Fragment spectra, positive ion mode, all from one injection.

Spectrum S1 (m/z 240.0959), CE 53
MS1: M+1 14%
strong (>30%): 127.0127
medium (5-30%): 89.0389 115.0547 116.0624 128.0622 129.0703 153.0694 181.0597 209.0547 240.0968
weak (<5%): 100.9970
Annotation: The ion is C13H17ClNO+. What was isolated is the M+2 isotope of that ion. tR 1672 s.

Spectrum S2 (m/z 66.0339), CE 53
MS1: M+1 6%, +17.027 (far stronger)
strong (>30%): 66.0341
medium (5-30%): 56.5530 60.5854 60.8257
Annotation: Tentative composition C4H4N+. This ion alone may not settle the call. tR 1670 s.

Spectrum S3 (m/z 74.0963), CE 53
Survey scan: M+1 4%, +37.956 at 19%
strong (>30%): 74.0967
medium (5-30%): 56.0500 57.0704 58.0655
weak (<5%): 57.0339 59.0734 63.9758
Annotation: The ion is C4H12N+. Likely class: Organonitrogen compounds. Estimated probability 1.00. tR 1672 s.
Annotated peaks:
  57.0704 C4H9+ loss of NH3
  58.0655 C3H8N+ loss of CH4
  74.0967 C4H12N+ (precursor)
Possible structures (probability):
  Tetramethylammonium, C[N+](C)(C)C as [M]+: 0.30
  N,N-Dimethylethylamine, CCN(C)C as [M+H]+: 0.09
  none of these: 0.61

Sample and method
Organism or sample type: Rattus norvegicus
Acquired on: Thermo Q Exactive Orbitrap
Study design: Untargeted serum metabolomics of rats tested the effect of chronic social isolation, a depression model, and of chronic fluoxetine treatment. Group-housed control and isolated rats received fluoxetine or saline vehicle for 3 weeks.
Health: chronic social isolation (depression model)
Time: 3 weeks treatment
Material: serum
Treatment: vehicle (saline)
Sample: group: Chronic social isolation
Title: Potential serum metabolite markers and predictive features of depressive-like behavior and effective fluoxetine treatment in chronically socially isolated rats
